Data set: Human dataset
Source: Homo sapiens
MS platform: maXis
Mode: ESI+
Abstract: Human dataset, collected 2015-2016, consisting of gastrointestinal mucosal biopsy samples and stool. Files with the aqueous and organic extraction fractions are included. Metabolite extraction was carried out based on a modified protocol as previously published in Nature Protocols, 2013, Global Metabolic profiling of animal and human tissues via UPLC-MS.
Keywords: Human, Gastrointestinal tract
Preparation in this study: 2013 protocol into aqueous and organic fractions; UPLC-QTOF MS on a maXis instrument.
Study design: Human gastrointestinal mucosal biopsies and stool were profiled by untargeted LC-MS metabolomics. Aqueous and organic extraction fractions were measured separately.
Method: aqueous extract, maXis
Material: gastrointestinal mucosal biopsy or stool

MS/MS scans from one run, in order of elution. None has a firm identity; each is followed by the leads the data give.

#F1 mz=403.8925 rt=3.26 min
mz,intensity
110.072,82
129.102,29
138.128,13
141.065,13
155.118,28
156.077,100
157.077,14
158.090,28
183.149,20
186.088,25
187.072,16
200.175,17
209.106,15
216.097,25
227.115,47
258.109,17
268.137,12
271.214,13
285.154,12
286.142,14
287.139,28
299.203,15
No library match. Formula: undetermined. Low-mass fragments fit 138.128 C9H16N+.

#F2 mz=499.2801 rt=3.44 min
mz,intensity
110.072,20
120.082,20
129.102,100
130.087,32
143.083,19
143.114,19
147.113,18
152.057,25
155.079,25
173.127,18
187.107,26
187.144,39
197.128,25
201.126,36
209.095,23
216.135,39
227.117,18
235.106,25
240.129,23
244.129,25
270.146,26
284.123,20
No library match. Formula: undetermined. Low-mass fragments fit 120.082 C8H10N+. Possible markers: 120.082 (phenylalanine immonium).

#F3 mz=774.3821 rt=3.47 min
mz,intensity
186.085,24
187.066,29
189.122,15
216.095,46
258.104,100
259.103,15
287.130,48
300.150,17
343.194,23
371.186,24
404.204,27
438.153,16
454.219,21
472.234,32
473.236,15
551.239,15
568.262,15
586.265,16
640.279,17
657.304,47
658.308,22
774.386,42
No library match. Formula: undetermined.

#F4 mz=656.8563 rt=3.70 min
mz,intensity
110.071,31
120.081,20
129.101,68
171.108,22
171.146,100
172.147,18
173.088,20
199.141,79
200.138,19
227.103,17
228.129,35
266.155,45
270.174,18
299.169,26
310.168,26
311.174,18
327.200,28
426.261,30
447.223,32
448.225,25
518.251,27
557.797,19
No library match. Formula: undetermined. Low-mass fragments fit 120.081 C8H10N+. Possible markers: 120.081 (phenylalanine immonium).

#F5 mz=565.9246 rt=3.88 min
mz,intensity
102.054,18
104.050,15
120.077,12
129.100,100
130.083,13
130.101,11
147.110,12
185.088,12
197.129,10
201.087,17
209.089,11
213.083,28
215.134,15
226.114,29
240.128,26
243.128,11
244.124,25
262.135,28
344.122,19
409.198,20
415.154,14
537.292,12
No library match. Formula: undetermined. Low-mass fragments fit 104.050 C7H6N+, 102.054 C4H8NO2+.

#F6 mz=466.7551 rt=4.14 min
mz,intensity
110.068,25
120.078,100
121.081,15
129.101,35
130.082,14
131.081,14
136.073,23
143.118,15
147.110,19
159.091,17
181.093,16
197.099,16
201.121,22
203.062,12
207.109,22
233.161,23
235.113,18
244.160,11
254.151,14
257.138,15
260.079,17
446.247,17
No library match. Formula: undetermined. Low-mass fragments fit 131.081 C5H11N2O2+.

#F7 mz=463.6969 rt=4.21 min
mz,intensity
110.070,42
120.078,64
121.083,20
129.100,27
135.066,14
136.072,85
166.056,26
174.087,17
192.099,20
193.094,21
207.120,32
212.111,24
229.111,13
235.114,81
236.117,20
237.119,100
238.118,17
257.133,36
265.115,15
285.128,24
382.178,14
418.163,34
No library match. Formula: undetermined.

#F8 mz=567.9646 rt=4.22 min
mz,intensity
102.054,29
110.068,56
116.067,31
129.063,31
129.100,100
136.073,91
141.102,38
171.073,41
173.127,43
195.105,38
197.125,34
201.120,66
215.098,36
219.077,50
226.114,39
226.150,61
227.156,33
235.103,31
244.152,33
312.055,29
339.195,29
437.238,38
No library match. Formula: undetermined. Low-mass fragments fit 102.054 C4H8NO2+.

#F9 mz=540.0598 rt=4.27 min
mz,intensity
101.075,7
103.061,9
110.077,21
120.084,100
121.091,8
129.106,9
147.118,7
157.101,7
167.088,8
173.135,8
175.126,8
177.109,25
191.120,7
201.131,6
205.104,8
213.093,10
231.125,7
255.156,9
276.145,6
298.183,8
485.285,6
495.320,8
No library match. Formula: undetermined. Low-mass fragments fit 157.101 C12H13+, 147.118 C11H15+.

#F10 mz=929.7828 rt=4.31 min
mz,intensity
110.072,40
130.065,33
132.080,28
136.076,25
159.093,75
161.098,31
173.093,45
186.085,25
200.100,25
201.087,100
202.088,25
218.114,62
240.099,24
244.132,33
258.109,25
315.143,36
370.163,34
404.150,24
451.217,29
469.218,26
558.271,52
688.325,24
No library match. Formula: undetermined. Low-mass fragments fit 130.065 C9H8N+. Possible markers: 130.065 (indole methylene).

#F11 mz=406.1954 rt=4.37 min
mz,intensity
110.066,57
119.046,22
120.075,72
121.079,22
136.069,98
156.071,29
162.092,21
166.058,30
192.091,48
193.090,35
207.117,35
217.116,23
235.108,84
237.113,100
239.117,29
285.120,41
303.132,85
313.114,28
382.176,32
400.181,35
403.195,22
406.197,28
Best ion formula, uncertain: C20H28N3O6+. Another ion of the same compound would help confirm this.

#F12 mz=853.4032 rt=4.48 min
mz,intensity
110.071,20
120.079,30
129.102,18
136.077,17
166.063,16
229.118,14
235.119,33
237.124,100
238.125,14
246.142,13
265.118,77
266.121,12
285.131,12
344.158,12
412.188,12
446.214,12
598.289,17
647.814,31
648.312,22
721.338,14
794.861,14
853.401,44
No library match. Formula: undetermined. Low-mass fragments fit 136.077 C8H10NO+. Possible markers: 136.077 (tyrosine immonium).

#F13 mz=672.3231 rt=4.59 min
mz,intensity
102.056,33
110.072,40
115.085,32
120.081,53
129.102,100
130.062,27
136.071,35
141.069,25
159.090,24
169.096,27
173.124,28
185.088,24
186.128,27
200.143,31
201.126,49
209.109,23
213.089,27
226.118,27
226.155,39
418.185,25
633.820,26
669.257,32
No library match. Formula: undetermined. Low-mass fragments fit 120.081 C8H10N+, 102.056 C4H8NO2+. Possible markers: 120.081 (phenylalanine immonium).

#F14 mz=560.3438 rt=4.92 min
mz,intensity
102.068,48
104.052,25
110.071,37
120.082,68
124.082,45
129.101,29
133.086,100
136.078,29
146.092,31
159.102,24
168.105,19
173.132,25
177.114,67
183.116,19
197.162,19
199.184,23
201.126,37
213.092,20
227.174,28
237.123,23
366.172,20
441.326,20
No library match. Formula: undetermined. Low-mass fragments fit 120.082 C8H10N+. Possible markers: 120.082 (phenylalanine immonium).

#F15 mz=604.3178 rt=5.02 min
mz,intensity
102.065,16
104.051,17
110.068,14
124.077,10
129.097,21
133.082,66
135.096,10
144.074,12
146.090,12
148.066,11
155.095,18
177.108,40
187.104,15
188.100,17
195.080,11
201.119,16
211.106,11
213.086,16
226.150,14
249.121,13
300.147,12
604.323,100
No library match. Formula: undetermined. Low-mass fragments fit 124.077 C7H10NO+, 104.051 C7H6N+.

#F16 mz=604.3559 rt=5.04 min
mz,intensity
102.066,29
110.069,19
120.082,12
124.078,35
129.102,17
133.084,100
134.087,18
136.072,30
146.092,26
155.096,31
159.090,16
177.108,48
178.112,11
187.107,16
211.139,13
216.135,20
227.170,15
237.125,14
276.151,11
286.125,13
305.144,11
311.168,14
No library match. Formula: undetermined. Low-mass fragments fit 120.082 C8H10N+, 102.066 C3H8N3O+.

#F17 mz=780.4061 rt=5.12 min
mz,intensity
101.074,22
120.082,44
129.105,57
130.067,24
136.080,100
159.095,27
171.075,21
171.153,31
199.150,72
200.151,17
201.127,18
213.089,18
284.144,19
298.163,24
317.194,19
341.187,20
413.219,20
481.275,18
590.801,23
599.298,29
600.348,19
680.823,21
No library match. Formula: undetermined. Neutral losses: C6H12O6 to 600.348. Low-mass fragments fit 120.082 C8H10N+. Possible markers: 120.082 (phenylalanine immonium).

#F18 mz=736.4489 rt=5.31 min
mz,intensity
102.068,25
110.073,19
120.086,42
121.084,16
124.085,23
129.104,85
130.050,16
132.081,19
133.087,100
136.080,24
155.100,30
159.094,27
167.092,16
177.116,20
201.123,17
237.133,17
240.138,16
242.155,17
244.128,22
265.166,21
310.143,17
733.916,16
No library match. Formula: undetermined. Low-mass fragments fit 132.081 C9H10N+, 130.050 C5H8NO3+.

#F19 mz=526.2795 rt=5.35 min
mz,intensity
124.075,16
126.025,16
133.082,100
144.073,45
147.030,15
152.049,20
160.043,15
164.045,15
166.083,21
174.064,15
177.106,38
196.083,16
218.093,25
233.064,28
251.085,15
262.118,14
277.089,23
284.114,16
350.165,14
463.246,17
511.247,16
Best ion formula, uncertain: C21H45NNaO12+. Another ion of the same compound would help confirm this.

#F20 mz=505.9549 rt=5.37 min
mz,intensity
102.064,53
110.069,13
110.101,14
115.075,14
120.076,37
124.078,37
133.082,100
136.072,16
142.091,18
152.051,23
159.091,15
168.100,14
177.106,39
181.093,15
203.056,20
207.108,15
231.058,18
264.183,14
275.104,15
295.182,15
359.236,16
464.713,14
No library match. Formula: undetermined.

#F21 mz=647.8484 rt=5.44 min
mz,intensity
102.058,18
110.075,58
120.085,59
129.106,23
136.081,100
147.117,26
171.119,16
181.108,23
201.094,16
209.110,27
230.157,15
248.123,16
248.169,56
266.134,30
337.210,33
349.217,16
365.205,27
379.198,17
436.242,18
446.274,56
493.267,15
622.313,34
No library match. Formula: undetermined. Low-mass fragments fit 147.117 C11H15+.

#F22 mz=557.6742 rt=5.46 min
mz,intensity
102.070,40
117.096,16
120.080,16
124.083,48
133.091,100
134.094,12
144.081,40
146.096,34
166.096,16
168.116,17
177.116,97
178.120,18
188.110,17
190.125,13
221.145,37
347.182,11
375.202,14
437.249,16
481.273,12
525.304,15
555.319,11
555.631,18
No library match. Formula: undetermined. Low-mass fragments fit 144.081 C10H10N+.
